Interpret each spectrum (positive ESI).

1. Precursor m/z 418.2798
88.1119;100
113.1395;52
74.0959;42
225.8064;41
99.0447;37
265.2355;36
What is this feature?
Ion formula C21H40NO7+; adduct and structure open. This scan alone may not settle the call. Estimated probability 0.90. The spectrum may be mixed. RT = 157 s Energy setting: 30.
Annotated peaks: 99.0447 C5H7O2+; 88.1119 C5H14N+; 74.0959 C4H12N+

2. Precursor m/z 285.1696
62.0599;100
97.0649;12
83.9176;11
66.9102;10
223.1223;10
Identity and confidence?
Ion formula C15H25O5+; adduct and structure open. This ion alone may not settle the call. Some main peaks are unassigned, so the spectrum may be mixed. The spectrum may be mixed. RT = 157 s Energy setting: 30.

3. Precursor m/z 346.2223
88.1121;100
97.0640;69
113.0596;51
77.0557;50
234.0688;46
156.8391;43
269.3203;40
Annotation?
Best ion formula, uncertain: C17H32NO6+. Estimated probability 0.57. RT = 158 s Energy setting: 30.
Annotated peaks: 113.0596 C6H9O2+; 97.0640 C6H9O+; 88.1121 C5H14N+

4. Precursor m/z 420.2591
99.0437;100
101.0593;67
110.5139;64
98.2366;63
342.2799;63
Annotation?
Best ion formula, uncertain: C20H38NO8+. This scan alone may not settle the call. Some main peaks are unassigned, so the spectrum may be mixed. RT = 158 s Energy setting: 30.

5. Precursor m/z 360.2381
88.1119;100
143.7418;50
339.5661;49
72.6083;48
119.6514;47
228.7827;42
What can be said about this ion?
Ion formula C18H34NO6+; adduct and structure open. This scan alone may not settle the call. Some main peaks are unassigned, so the spectrum may be mixed. The spectrum may be mixed. RT = 158 s Energy setting: 30.

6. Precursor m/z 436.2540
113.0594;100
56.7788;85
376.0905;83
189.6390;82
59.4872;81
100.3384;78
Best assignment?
Best ion formula, uncertain: C20H38NO9+. This ion alone may not settle the call. Some main peaks are unassigned, so the spectrum may be mixed. RT = 158 s Energy setting: 30.

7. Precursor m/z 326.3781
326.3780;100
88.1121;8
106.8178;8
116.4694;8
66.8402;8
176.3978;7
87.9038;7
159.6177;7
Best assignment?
Best ion formula, uncertain: C22H48N+. This scan alone may not settle the call. The spectrum may be mixed. RT = 158 s Energy setting: 30.

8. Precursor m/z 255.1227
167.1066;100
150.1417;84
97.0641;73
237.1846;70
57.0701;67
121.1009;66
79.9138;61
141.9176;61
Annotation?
Best ion formula, uncertain: C13H19O5+. This scan alone may not settle the call. Estimated probability 0.83. The spectrum may be mixed. RT = 159 s Energy setting: 30.
Annotated peaks: 167.1066 C10H15O2+; 121.1009 C9H13+; 97.0641 C6H9O+; 57.0701 C4H9+

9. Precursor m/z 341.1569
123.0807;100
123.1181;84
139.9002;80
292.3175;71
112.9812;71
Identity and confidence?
Ion formula C15H26NaO7+; adduct and structure open. This ion alone may not settle the call. The spectrum may be mixed. RT = 159 s Energy setting: 30.

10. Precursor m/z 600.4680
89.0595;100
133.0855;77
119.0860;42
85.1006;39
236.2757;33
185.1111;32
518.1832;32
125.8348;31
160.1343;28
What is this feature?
[M+NH4]+ of C30H62O10; a weak lead is Polidocanol, CCCCCCCCCCCCOCCOCCOCCOCCOCCOCCOCCOCCOCCO or something close to it. Estimated probability 0.56. RT = 159 s Energy setting: 30.
Chance of each structure for C30H62O10 [M+NH4]+: Polidocanol, CCCCCCCCCCCCOCCOCCOCCOCCOCCOCCOCCOCCOCCO, p=56%; CCCCCCOCCOCCOCCOCCOCCOCCOCCOCCOCCOCCCCCC, p=10%; something else, p=34%
Annotated peaks: 133.0855 C6H13O3+; 119.0860 C9H11+; 89.0595 C4H9O2+; 85.1006 C6H13+

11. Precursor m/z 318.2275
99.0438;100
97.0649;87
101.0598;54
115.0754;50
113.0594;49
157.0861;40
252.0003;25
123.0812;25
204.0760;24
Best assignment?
Best ion formula, uncertain: C16H32NO5+. Estimated probability 0.83. The spectrum may be mixed. RT = 159 s Energy setting: 30.
Annotated peaks: 157.0861 C8H13O3+; 123.0812 C8H11O+; 115.0754 C6H11O2+; 113.0594 C6H9O2+; 101.0598 C5H9O2+; 99.0438 C5H7O2+; 97.0649 C6H9O+

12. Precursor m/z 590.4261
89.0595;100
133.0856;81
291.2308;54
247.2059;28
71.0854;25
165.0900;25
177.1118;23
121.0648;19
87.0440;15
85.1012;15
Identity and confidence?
[M+NH4]+ of C31H56O9; a weak lead is CCCCCCCCCc1ccc(OCCOCCOCCOCCOCCOCCOCCOCCO)cc1 or something close to it. Class: Phenol ethers. Estimated probability 0.52. RT = 159 s Energy setting: 30.
Chance of each structure for C31H56O9 [M+NH4]+: CCCCCCCCCc1ccc(OCCOCCOCCOCCOCCOCCOCCOCCO)cc1, p=30%; CCCCCCC(C)(C)c1ccc(OCCOCCOCCOCCOCCOCCOCCOCCO)cc1, p=20%; something else, p=50%
Annotated peaks: 291.2308 C19H31O2+; 247.2059 C17H27O+; 165.0900 C10H13O2+; 121.0648 C8H9O+; 87.0440 C4H7O2+; 85.1012 C6H13+; 71.0854 C5H11+

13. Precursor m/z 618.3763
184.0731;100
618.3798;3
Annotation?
Best ion formula, uncertain: C31H57NO9P+. RT = 160 s Energy setting: 30.
Annotated peaks: 618.3798 precursor; 184.0731 C5H15NO4P+

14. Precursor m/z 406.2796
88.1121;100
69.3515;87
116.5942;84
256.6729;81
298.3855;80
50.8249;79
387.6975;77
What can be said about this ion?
Best ion formula, uncertain: C20H40NO7+. This ion alone may not settle the call. Some main peaks are unassigned, so the spectrum may be mixed. The spectrum may be mixed. RT = 160 s Energy setting: 30.

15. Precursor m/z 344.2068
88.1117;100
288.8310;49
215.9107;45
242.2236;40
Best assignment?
Best ion formula, uncertain: C17H30NO6+. This ion alone may not settle the call. Estimated probability 0.89. The spectrum may be mixed. RT = 160 s Energy setting: 30.
Annotated peaks: 88.1117 C5H14N+

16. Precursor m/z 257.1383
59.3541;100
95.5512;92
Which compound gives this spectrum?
Best ion formula, uncertain: C13H21O5+. This ion alone may not settle the call. RT = 160 s Energy setting: 30.

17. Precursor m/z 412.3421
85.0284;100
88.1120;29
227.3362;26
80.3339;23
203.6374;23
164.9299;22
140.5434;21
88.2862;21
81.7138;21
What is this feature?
Best ion formula, uncertain: C24H46NO4+. Some main peaks are unassigned, so the spectrum may be mixed. RT = 160 s Energy setting: 30.

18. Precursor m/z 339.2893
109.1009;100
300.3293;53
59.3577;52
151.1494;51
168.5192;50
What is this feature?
Best ion formula, uncertain: C21H39O3+. Some main peaks are unassigned, so the spectrum may be mixed. The spectrum may be mixed. RT = 160 s Energy setting: 30.

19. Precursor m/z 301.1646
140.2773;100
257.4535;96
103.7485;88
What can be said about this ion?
Best ion formula, uncertain: C15H25O6+. This ion alone may not settle the call. Some main peaks are unassigned, so the spectrum may be mixed. The spectrum may be mixed. RT = 160 s Energy setting: 30.

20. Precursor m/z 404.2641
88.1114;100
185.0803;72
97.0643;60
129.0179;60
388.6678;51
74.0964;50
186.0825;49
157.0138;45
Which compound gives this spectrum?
Best ion formula, uncertain: C20H38NO7+. This scan alone may not settle the call. Estimated probability 0.88. The spectrum may be mixed. RT = 161 s Energy setting: 30.
Annotated peaks: 185.0803 C9H13O4+; 157.0138 C6H5O5+; 129.0179 C5H5O4+; 97.0643 C6H9O+; 88.1114 C5H14N+; 74.0964 C4H12N+

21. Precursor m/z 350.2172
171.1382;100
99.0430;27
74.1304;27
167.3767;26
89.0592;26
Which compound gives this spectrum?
Best ion formula, uncertain: C16H32NO7+. Estimated probability 0.72. RT = 161 s Energy setting: 30.
Annotated peaks: 171.1382 C10H19O2+; 99.0430 C5H7O2+; 89.0592 C4H9O2+

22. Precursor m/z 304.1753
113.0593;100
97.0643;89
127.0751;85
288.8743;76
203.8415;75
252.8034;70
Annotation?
Best ion formula, uncertain: C14H26NO6+. Estimated probability 0.65. RT = 161 s Energy setting: 30.
Chance of each structure for C14H22O6 [M+NH4]+: C=C(C)C(=O)OCCOCCOCCOC(=O)C(=C)C, p=43%; something else, p=57%
Annotated peaks: 127.0751 C7H11O2+; 113.0593 C6H9O2+; 97.0643 C6H9O+

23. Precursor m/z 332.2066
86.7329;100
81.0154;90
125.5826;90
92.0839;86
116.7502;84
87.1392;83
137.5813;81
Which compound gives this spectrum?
Best ion formula, uncertain: C16H30NO6+. This scan alone may not settle the call. Some main peaks are unassigned, so the spectrum may be mixed. RT = 161 s Energy setting: 30.

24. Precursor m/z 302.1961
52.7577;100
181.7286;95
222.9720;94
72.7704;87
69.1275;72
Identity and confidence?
Best ion formula, uncertain: C15H28NO5+. This scan alone may not settle the call. Some main peaks are unassigned, so the spectrum may be mixed. RT = 161 s Energy setting: 30.

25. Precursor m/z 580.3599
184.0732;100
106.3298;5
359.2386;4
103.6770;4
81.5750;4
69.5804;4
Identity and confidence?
Ion C28H55NO9P+, likely [M+H]+ of C28H54NO9P; structure open. This scan alone may not settle the call. Estimated probability 0.87. RT = 161 s Energy setting: 30.
Annotated peaks: 184.0732 C5H15NO4P+

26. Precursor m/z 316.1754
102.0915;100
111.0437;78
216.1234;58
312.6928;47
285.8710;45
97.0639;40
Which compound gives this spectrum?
Best ion formula, uncertain: C15H26NO6+. Estimated probability 0.81. The spectrum may be mixed. RT = 161 s Energy setting: 30.
Annotated peaks: 216.1234 C10H18NO4+; 111.0437 C6H7O2+; 102.0915 C5H12NO+; 97.0639 C6H9O+

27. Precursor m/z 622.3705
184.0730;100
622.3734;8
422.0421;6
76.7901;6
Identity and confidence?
Tentatively the lipid PC 22:2;O2 (C30H56NO10P, [M+H]+). This scan alone may not settle the call. Estimated probability 0.67. The spectrum may be mixed. RT = 162 s Energy setting: 30.
Annotated peaks: 622.3734 precursor; 184.0730 C5H15NO4P+

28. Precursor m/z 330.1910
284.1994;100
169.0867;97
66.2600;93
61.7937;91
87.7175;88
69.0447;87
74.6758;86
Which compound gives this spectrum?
Best ion formula, uncertain: C16H28NO6+. This scan alone may not settle the call. Some main peaks are unassigned, so the spectrum may be mixed. The spectrum may be mixed. RT = 162 s Energy setting: 30.

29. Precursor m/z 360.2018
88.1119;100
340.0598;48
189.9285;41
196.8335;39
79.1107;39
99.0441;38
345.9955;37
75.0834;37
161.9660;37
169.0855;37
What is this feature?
Best ion formula, uncertain: C17H30NO7+. This scan alone may not settle the call. Some main peaks are unassigned, so the spectrum may be mixed. The spectrum may be mixed. RT = 162 s Energy setting: 30.

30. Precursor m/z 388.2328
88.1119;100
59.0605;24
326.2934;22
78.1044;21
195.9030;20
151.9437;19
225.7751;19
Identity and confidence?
Best ion formula, uncertain: C19H34NO7+. This ion alone may not settle the call. Some main peaks are unassigned, so the spectrum may be mixed. The spectrum may be mixed. RT = 162 s Energy setting: 30.

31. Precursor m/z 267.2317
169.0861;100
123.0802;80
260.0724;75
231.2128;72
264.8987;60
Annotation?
Ion formula C17H31O2+; adduct and structure open. This scan alone may not settle the call. The spectrum may be mixed. RT = 162 s Energy setting: 30.

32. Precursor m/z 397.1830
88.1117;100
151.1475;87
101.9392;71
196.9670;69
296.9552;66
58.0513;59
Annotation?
Best ion formula, uncertain: C18H30NaO8+. This ion alone may not settle the call. Some main peaks are unassigned, so the spectrum may be mixed. The spectrum may be mixed. RT = 162 s Energy setting: 30.

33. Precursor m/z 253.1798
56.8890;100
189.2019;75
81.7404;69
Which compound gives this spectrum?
Best ion formula, uncertain: C15H25O3+. This scan alone may not settle the call. Some main peaks are unassigned, so the spectrum may be mixed. The spectrum may be mixed. RT = 162 s Energy setting: 30.

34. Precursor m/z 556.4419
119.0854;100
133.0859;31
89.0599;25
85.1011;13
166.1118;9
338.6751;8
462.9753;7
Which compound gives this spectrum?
[M+NH4]+ of C28H58O9; probably Octaethylene glycol monododecyl ether, CCCCCCCCCCCCOCCOCCOCCOCCOCCOCCOCCOCCO or a near isomer. Estimated probability 0.77. RT = 163 s Energy setting: 30.
Chance of each structure for C28H58O9 [M+NH4]+: Octaethylene glycol monododecyl ether, CCCCCCCCCCCCOCCOCCOCCOCCOCCOCCOCCOCCO, p=77%; something else, p=23%
Annotated peaks: 133.0859 C6H13O3+; 119.0854 C9H11+; 89.0599 C4H9O2+; 85.1011 C6H13+

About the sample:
Organism: Caenorhabditis elegans
MS platform: Thermo Orbitrap ID-X Tribrid
Medium: NGM plates with OP50, 51 mM NaCl
Time: day 1 adult
Material: whole worms (day 1 adults)
Genotype: osm-8(dr170) mutant
Method: positive mode lipidomics, C18
Sample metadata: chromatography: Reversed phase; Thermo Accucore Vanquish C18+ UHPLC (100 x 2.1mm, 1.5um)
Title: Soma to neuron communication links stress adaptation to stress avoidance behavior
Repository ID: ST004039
